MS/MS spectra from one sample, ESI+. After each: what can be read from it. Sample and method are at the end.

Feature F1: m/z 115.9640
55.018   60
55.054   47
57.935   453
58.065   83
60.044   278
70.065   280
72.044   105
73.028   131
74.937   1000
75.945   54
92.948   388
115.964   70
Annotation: Reads as nickel adduct ion (NiC2H4NO+). Confidence 0.86. Elutes at 613 s.

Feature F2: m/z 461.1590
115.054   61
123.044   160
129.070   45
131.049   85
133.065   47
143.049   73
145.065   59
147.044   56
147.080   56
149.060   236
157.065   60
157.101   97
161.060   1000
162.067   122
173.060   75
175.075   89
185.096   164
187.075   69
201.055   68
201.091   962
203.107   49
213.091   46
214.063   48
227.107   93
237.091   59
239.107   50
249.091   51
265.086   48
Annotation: Best ion formula, uncertain: C27H25O7+. Confidence 0.81. Elutes at 616 s.
Annotated peaks: 265.086 C17H13O3+; 249.091 C17H13O2+; 239.107 C16H15O2+; 237.091 C16H13O2+; 227.107 C15H15O2+; 213.091 C14H13O2+; 203.107 C13H15O2+; 201.091 C13H13O2+; 187.075 C12H11O2+; 185.096 C13H13O+; 175.075 C11H11O2+; 173.060 C11H9O2+; 162.067 C10H10O2+•; 161.060 C10H9O2+; 157.101 C12H13+; 157.065 C11H9O+; 149.060 C9H9O2+; 147.080 C10H11O+; 147.044 C9H7O2+; 145.065 C10H9O+; 143.049 C10H7O+; 133.065 C9H9O+; 131.049 C9H7O+; 129.070 C10H9+; 123.044 C7H7O2+; 115.054 C9H7+

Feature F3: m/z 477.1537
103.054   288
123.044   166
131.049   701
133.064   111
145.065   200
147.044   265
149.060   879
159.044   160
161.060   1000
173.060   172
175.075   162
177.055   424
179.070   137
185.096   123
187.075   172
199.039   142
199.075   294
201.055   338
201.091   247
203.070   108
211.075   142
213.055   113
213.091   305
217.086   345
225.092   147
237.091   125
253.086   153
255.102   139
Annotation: Likely formula C27H24O8 ([M+H]+, ion C27H25O8+). Confidence 0.77. Elutes at 617 s.
Annotated peaks: 255.102 C16H15O3+; 253.086 C16H13O3+; 237.091 C16H13O2+; 217.086 C13H13O3+; 213.091 C14H13O2+; 213.055 C13H9O3+; 211.075 C14H11O2+; 203.070 C12H11O3+; 201.091 C13H13O2+; 201.055 C12H9O3+; 199.075 C13H11O2+; 199.039 C12H7O3+; 187.075 C12H11O2+; 185.096 C13H13O+; 179.070 C10H11O3+; 177.055 C10H9O3+; 175.075 C11H11O2+; 173.060 C11H9O2+; 161.060 C10H9O2+; 159.044 C10H7O2+; 149.060 C9H9O2+; 147.044 C9H7O2+; 145.065 C10H9O+; 133.064 C9H9O+; 131.049 C9H7O+; 123.044 C7H7O2+; 103.054 C8H7+

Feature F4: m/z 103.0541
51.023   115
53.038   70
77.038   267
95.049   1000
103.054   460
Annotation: Ion formula C8H7+; adduct and structure open. Some main peaks are unassigned, so the spectrum may be mixed. Elutes at 609 s.

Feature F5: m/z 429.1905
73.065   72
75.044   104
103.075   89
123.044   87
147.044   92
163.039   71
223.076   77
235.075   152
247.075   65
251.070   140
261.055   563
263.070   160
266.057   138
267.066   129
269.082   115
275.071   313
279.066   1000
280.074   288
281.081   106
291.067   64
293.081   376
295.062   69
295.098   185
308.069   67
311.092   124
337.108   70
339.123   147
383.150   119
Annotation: Best ion formula, uncertain: C24H29O7+. This scan alone may not settle the call. Some main peaks are unassigned, so the spectrum may be mixed. Elutes at 610 s.

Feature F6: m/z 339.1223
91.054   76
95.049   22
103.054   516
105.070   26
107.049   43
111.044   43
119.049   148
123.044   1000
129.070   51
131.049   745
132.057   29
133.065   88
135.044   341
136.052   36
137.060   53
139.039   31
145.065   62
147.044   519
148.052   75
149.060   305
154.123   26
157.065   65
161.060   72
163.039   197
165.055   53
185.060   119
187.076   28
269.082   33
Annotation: Best ion formula, uncertain: C20H19O5+. Confidence 0.78. Elutes at 604 s.
Annotated peaks: 185.060 C12H9O2+; 165.055 C9H9O3+; 163.039 C9H7O3+; 161.060 C10H9O2+; 157.065 C11H9O+; 149.060 C9H9O2+; 147.044 C9H7O2+; 145.065 C10H9O+; 137.060 C8H9O2+; 135.044 C8H7O2+; 133.065 C9H9O+; 131.049 C9H7O+; 129.070 C10H9+; 123.044 C7H7O2+; 119.049 C8H7O+; 111.044 C6H7O2+; 107.049 C7H7O+; 103.054 C8H7+; 91.054 C7H7+

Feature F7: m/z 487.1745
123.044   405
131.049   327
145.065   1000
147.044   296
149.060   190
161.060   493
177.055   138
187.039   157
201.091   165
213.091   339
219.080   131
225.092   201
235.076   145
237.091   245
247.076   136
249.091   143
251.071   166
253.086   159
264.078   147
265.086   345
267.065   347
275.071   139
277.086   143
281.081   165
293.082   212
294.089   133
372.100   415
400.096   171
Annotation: Reads as calcium adduct ion (CaC17H37NO10S+). Confidence 0.53. Elutes at 608 s.

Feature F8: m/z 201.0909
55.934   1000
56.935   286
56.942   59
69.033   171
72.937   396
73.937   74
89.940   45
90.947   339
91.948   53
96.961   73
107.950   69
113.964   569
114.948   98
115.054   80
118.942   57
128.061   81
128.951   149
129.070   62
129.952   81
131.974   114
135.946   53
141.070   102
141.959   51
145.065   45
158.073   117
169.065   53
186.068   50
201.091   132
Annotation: Best ion formula, uncertain: C13H13O2+. This ion alone may not settle the call. Some main peaks are unassigned, so the spectrum may be mixed. Elutes at 605 s.

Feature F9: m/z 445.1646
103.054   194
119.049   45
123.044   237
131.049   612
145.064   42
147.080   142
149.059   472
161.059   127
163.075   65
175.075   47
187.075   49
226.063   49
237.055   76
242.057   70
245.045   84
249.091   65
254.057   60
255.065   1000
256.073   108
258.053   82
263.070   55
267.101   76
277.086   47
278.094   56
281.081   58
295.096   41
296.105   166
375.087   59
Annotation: Likely formula C27H24O6 ([M+H]+, ion C27H25O6+). Confidence 0.79. Elutes at 614 s.
Annotated peaks: 295.096 C18H15O4+; 267.101 C17H15O3+; 263.070 C17H11O3+; 256.073 C15H12O4+•; 255.065 C15H11O4+; 249.091 C17H13O2+; 245.045 C13H9O5+; 237.055 C15H9O3+; 187.075 C12H11O2+; 175.075 C11H11O2+; 163.075 C10H11O2+; 161.059 C10H9O2+; 149.059 C9H9O2+; 147.080 C10H11O+; 145.064 C10H9O+; 131.049 C9H7O+; 123.044 C7H7O2+; 119.049 C8H7O+; 103.054 C8H7+

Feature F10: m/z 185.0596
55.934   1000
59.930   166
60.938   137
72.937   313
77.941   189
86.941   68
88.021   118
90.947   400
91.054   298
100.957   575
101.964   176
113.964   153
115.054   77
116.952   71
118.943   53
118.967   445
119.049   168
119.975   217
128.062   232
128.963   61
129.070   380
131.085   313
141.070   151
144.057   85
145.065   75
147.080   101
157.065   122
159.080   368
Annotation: Best ion formula, uncertain: C12H9O2+. Some main peaks are unassigned, so the spectrum may be mixed. Elutes at 611 s.

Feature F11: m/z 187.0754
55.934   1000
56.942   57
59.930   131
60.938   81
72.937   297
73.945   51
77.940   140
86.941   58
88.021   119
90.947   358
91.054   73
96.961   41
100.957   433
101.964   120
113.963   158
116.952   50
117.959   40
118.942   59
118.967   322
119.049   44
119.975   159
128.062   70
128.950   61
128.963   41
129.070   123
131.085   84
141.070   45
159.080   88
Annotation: Reads as inorganic or metal-containing ion. Confidence 0.80. Elutes at 603 s.

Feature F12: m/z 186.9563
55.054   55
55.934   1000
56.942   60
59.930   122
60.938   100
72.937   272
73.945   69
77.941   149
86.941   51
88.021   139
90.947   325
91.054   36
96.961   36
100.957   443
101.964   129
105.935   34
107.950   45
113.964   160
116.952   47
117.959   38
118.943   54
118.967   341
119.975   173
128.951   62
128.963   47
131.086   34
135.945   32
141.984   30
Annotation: Reads as inorganic or metal-containing ion. Confidence 0.80. Elutes at 619 s.

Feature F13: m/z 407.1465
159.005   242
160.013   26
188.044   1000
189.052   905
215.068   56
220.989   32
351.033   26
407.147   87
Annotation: Best ion formula, uncertain: C22H24NaO6+. Confidence 0.58. Elutes at 604 s.
Annotated peaks: 407.147 C22H24NaO6+ precursor; 215.068 C11H12NaO3+; 189.052 C9H10NaO3+; 188.044 C9H9NaO3+•; 159.005 C7H4NaO3+
Ranked candidates for C22H24O6 [M+Na]+: CCOc1cc(C=O)ccc1OCC=CCOc1ccc(C=O)cc1OCC (in silico): 6%; CCOc1cccc(C=O)c1OCC=CCOc1c(C=O)cccc1OCC (in silico): 5%; none of these: 89%

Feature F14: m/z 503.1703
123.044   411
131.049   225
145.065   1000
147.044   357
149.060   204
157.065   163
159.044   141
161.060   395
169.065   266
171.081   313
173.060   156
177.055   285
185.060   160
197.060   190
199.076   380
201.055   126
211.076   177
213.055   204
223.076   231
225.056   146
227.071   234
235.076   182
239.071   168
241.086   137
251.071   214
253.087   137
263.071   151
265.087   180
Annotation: By mass alone: 123.044 C7H7O2+. Elutes at 620 s.

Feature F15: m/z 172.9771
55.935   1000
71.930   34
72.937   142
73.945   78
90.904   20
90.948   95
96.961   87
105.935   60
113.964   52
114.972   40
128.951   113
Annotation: Reads as inorganic or metal-containing ion. Confidence 0.80. Elutes at 619 s.

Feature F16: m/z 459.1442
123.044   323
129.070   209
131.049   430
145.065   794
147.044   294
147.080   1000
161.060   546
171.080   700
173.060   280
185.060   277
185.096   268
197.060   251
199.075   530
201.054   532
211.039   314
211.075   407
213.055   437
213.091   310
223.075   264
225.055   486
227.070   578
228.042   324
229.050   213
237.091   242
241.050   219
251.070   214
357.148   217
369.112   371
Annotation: Likely formula C27H22O7 ([M+H]+, ion C27H23O7+). Confidence 0.76. Elutes at 620 s.
Annotated peaks: 369.112 C24H17O4+; 357.148 C24H21O3+; 251.070 C16H11O3+; 241.050 C14H9O4+; 237.091 C16H13O2+; 229.050 C13H9O4+; 228.042 C13H8O4+•; 227.070 C14H11O3+; 225.055 C14H9O3+; 223.075 C15H11O2+; 213.091 C14H13O2+; 213.055 C13H9O3+; 211.075 C14H11O2+; 211.039 C13H7O3+; 201.054 C12H9O3+; 199.075 C13H11O2+; 197.060 C13H9O2+; 185.096 C13H13O+; 185.060 C12H9O2+; 173.060 C11H9O2+; 171.080 C12H11O+; 161.060 C10H9O2+; 147.080 C10H11O+; 147.044 C9H7O2+; 145.065 C10H9O+; 131.049 C9H7O+; 129.070 C10H9+; 123.044 C7H7O2+

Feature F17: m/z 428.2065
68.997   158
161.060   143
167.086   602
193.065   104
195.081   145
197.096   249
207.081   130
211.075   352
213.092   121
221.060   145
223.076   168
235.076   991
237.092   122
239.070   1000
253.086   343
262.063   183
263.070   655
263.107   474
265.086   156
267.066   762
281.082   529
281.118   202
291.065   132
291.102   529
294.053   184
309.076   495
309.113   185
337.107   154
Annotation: Best ion formula, uncertain: C24H30NO6+. Confidence 0.83. Elutes at 616 s.
Annotated peaks: 267.066 C16H11O4+; 265.086 C17H13O3+; 263.107 C18H15O2+; 253.086 C16H13O3+; 239.070 C15H11O3+; 235.076 C16H11O2+; 223.076 C15H11O2+; 221.060 C15H9O2+; 211.075 C14H11O2+; 207.081 C15H11O+; 197.096 C14H13O+; 195.081 C14H11O+; 167.086 C13H11+; 161.060 C10H9O2+; 68.997 C3HO2+

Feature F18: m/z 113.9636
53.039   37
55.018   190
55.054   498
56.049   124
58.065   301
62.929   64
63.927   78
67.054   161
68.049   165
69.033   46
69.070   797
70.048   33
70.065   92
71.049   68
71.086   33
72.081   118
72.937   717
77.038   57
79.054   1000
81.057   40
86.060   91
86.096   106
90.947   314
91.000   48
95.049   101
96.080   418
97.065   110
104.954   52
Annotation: No annotation. Elutes at 607 s.

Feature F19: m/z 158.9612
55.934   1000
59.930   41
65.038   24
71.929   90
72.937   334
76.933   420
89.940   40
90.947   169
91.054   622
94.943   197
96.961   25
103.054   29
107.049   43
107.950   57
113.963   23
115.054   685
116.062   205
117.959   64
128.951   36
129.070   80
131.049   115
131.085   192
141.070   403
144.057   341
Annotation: Reads as inorganic or metal-containing ion. This scan alone may not settle the call. Confidence 0.78. Elutes at 612 s.

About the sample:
Organism: Piper
Mass spectrometer: Orbitrap ID-X
Preparation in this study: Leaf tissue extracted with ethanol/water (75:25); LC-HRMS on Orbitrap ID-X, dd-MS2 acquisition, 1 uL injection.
Material: leaf
Method: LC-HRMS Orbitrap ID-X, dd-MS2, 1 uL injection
Extract: ethanol/water 75:25
Data set: Piper Plants LC-HRMS Screening
